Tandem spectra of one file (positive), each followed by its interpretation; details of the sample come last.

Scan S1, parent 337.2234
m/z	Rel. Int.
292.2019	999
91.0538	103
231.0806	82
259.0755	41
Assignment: Neutral losses: CH3NO to 292.2019. Low-mass fragments fit 91.0538 C7H7+. Ranked ion formulas (unconfirmed): C17H29N4O3+ (68% of fragment height). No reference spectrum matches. Retention 326 s.

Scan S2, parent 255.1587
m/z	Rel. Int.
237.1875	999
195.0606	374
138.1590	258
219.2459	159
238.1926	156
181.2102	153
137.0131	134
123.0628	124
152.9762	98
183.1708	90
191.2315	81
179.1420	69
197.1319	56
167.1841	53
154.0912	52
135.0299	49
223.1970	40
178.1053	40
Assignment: Best ion formula, uncertain: C14H23O4+. This scan alone may not settle the call. Some main peaks are unassigned, so the spectrum may be mixed. Retention 330 s.

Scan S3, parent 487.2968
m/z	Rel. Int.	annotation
375.1716	999	C21H28O4P+
319.1088	166	C17H20O4P+
431.2337	149	C25H36O4P+ (C4H8 lost)
Assignment: [M+H]+ of C29H43O4P; best candidate, uncertain: CC(C)(C)c1cc2c(c(C(C)(C)C)c1)OP(=O)(O)Oc1c(cc(C(C)(C)C)cc1C(C)(C)C)C2. Retention 333 s.
Ranked candidates for C29H43O4P [M+H]+: CC(C)(C)c1cc2c(c(C(C)(C)C)c1)OP(=O)(O)Oc1c(cc(C(C)(C)C)cc1C(C)(C)C)C2 0.53 | CC(C)(C)c1ccc2c(C(C)(C)C)c1Cc1c(C(C)(C)C)ccc(c1C(C)(C)C)OP(=O)(O)O2 0.04 | COP1(=O)Oc2c(cc(C(C)(C)C)cc2C(C)(C)C)-c2cc(C(C)(C)C)cc(C(C)(C)C)c2O1 0.04 | CC(C)(C)c1cc2c(c(C(C)(C)C)c1)Cc1c(cc(C(C)(C)C)cc1C(C)(C)C)OP(=O)(O)O2 0.04 | none of these 0.35

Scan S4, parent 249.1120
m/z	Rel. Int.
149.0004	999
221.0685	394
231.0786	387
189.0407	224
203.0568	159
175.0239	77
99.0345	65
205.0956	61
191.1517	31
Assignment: Composition C14H17O4+; not identified further. This scan alone may not settle the call. Some main peaks are unassigned, so the spectrum may be mixed. Retention 339 s.

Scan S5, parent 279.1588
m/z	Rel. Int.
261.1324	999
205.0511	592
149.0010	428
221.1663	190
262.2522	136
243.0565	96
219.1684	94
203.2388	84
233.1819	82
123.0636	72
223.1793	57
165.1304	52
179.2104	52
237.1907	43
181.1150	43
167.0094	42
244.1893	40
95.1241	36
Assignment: Composition C16H23O4+; not identified further. This scan alone may not settle the call. Some main peaks are unassigned, so the spectrum may be mixed. Retention 340 s.

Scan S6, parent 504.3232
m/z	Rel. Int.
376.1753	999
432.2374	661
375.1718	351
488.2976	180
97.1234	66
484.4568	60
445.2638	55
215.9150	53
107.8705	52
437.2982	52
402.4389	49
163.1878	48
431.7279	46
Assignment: Best ion formula, uncertain: C29H47NO4P+. Another ion of the same compound would help confirm this. Some main peaks are unassigned, so the spectrum may be mixed. Retention 340 s.

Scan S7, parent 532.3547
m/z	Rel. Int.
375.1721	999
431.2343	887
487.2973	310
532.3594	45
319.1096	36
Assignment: Neutral losses: C2H7N to 487.2973. Ranked ion formulas (unconfirmed): C31H51NO4P+ (70% of fragment height). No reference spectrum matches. Retention 344 s.

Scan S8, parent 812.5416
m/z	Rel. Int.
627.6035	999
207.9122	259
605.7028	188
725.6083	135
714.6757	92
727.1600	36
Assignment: Best ion formula, uncertain: C44H79NO10P+. Another ion of the same compound would help confirm this. Retention 349 s.

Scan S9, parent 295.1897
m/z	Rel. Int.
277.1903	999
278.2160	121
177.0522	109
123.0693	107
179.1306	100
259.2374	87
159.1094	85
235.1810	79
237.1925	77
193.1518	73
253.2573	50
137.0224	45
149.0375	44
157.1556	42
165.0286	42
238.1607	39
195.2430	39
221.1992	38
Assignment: Composition C17H27O4+; not identified further. This scan alone may not settle the call. Some main peaks are unassigned, so the spectrum may be mixed. Retention 350 s.

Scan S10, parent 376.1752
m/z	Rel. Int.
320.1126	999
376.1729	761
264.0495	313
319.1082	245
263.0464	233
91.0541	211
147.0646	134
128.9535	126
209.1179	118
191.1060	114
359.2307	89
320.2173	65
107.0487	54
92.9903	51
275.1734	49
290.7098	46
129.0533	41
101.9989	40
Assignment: Neutral losses: C4H8 to 320.1126. Ranked ion formulas (unconfirmed): C20H26NO6+ (53% of fragment height). If C20H26NO6+: main product ions: 320.1126 C16H18NO6+, 264.0495 C12H10NO6+, 209.1179 C12H17O3+, 191.1060 C12H15O2+, 147.0646 C6H11O4+, 107.0487 C7H7O+, 91.0541 C7H7+. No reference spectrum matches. Retention 353 s.

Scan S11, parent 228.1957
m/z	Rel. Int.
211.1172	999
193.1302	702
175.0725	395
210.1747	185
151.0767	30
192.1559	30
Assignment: Best ion formula, uncertain: C13H26NO2+. Some main peaks are unassigned, so the spectrum may be mixed. Retention 359 s.

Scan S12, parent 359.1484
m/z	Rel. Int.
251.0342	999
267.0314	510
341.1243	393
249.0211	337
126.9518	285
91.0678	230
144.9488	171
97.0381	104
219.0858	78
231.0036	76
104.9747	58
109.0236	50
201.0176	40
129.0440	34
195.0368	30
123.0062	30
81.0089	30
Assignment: Best ion formula, uncertain: C20H23O6+. This scan alone may not settle the call. Some main peaks are unassigned, so the spectrum may be mixed. Retention 362 s.

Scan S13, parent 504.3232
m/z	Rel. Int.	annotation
375.1718	999	C21H28O4P+
431.2341	608	C25H36O4P+ (C4H11N lost)
487.2964	175	C29H44O4P+ (NH3 lost)
319.1091	59	C17H20O4P+
Assignment: Best ion formula, uncertain: C29H47NO4P+. Retention 369 s.
Ranked candidates for C29H43O4P [M+NH4]+: CC(C)(C)c1cc2c(c(C(C)(C)C)c1)OP(=O)(O)Oc1c(cc(C(C)(C)C)cc1C(C)(C)C)C2 0.47 | none of these 0.53

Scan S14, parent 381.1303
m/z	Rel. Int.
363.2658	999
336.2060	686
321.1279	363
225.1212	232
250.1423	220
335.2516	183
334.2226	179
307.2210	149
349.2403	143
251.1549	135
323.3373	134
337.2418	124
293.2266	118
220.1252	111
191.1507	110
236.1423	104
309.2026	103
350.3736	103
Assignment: Best ion formula, uncertain: C20H22NaO6+. This scan alone may not settle the call. Retention 372 s.

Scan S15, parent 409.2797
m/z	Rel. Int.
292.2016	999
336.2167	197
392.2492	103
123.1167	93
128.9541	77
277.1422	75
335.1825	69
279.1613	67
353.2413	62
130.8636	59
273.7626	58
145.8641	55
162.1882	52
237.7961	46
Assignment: Low-mass fragments fit 123.1167 C9H15+. Ranked ion formulas (unconfirmed): C21H37N4O4+ (56% of fragment height). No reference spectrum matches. Retention 376 s.

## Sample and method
Species: Homo sapiens
Mass spectrometer: LTQ Orbitrap Velos
Study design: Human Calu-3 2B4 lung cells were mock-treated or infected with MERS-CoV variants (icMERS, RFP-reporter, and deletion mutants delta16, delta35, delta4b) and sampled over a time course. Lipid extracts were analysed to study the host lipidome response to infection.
Material: Calu-3 2B4 cells
Method: lipidomics, positive mode
Treatment: MERS-CoV delta4b mutant infection
Time: 7 hours
Title: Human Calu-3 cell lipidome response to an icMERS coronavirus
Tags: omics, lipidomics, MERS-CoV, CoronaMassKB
